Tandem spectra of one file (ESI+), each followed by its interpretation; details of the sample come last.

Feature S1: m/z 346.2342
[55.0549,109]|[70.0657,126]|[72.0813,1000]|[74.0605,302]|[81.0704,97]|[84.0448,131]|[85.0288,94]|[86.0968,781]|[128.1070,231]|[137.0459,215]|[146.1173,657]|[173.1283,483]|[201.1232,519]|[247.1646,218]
Ion C16H32N3O5+, likely [M+H]+ of C16H31N3O5; structure open. A better scan would help confirm this. Estimated probability 0.80. tR 2.3 min.
Assigned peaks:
247.1646 C11H23N2O4+ (loss of C5H9NO)
201.1232 C9H17N2O3+
173.1283 C8H17N2O2+
146.1173 C7H16NO2+
128.1070 C7H14NO+
86.0968 C5H12N+
85.0288 C4H5O2+
84.0448 C4H6NO+
81.0704 C6H9+
74.0605 C3H8NO+
72.0813 C4H10N+
70.0657 C4H8N+
55.0549 C4H7+

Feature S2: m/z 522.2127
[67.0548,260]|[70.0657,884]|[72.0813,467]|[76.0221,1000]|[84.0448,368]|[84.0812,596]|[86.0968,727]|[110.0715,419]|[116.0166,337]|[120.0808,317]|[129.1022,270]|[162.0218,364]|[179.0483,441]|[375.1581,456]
Fragments with one fitting formula: 120.0808 C8H10N+, 110.0715 C5H8N3+, 86.0968 C5H12N+, 84.0812 C5H10N+, 84.0448 C4H6NO+, 72.0813 C4H10N+, 70.0657 C4H8N+, 67.0548 C5H7+. No confident formula. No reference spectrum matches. tR 2.4 min.

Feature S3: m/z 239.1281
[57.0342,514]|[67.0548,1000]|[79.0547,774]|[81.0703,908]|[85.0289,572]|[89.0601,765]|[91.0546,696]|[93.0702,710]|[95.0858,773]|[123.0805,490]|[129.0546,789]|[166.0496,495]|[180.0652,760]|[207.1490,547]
Mass differences fit C6H10O4 to 93.0702. Fragments with one fitting formula: 95.0858 C7H11+, 93.0702 C7H9+, 91.0546 C7H7+, 89.0601 C4H9O2+, 85.0289 C4H5O2+, 81.0703 C6H9+, 79.0547 C6H7+, 67.0548 C5H7+, 57.0342 C3H5O+. No confident formula. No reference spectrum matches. tR 2.4 min.

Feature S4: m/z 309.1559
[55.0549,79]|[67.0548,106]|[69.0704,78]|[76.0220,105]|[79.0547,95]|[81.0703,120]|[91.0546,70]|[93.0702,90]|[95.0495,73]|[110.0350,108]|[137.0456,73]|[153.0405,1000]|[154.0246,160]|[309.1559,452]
Fragments with one fitting formula: 110.0350 C4H4N3O+, 95.0495 C6H7O+, 93.0702 C7H9+, 91.0546 C7H7+, 81.0703 C6H9+, 79.0547 C6H7+, 69.0704 C5H9+, 67.0548 C5H7+, 55.0549 C4H7+. Candidate ion formulas, none certain: C14H21N4O4+, score 0.12. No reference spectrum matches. tR 2.4 min.

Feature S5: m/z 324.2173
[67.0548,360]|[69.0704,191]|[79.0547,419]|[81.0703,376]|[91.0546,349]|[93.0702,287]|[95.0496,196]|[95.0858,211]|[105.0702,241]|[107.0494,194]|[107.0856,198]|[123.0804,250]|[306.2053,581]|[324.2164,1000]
Ion formula C18H30NO4+; adduct and structure open. Estimated probability 0.99. tR 2.4 min.
Assigned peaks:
324.2164 C18H30NO4+ precursor
123.0804 C8H11O+
107.0856 C8H11+
107.0494 C7H7O+
105.0702 C8H9+
95.0858 C7H11+
95.0496 C6H7O+
93.0702 C7H9+
91.0546 C7H7+
81.0703 C6H9+
79.0547 C6H7+
69.0704 C5H9+
67.0548 C5H7+

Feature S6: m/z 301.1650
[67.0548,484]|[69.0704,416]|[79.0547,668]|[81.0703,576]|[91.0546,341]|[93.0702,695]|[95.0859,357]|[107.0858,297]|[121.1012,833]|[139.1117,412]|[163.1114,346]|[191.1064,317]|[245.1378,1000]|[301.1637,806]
Mass differences fit C6H12O6 to 121.1012. Fragments with one fitting formula: 121.1012 C9H13+, 107.0858 C8H11+, 95.0859 C7H11+, 93.0702 C7H9+, 91.0546 C7H7+, 81.0703 C6H9+, 79.0547 C6H7+, 69.0704 C5H9+, 67.0548 C5H7+. No confident formula. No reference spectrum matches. tR 2.4 min.

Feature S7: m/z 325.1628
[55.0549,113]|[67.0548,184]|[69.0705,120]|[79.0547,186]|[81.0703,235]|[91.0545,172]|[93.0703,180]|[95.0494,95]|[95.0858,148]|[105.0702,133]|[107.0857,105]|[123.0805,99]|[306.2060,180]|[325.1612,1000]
Fragments with one fitting formula: 107.0857 C8H11+, 105.0702 C8H9+, 95.0858 C7H11+, 95.0494 C6H7O+, 93.0703 C7H9+, 91.0545 C7H7+, 81.0703 C6H9+, 79.0547 C6H7+, 69.0705 C5H9+, 67.0548 C5H7+, 55.0549 C4H7+. No confident formula. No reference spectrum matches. tR 2.4 min.

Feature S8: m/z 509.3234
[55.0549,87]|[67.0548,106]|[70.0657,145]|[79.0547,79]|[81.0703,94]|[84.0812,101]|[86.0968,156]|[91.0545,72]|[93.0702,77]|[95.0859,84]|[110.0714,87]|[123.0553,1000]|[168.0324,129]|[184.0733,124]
Fragments with one fitting formula: 110.0714 C5H8N3+, 95.0859 C7H11+, 93.0702 C7H9+, 91.0545 C7H7+, 86.0968 C5H12N+, 84.0812 C5H10N+, 81.0703 C6H9+, 79.0547 C6H7+, 70.0657 C4H8N+, 67.0548 C5H7+, 55.0549 C4H7+. No confident formula. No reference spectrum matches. tR 2.4 min.

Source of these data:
Organism or sample type: Mus musculus
Acquired on: Q Exactive Plus
Preparation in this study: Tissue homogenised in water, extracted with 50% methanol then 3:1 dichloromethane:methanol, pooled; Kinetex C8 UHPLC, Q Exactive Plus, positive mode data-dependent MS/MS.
This injection: material: oesophagus; treatment: infected, benznidazole; strain: C3H/HeJ; time: 17 days after infection; health: acute Chagas disease; method: C8 column, positive mode, Q Exactive Plus
Study: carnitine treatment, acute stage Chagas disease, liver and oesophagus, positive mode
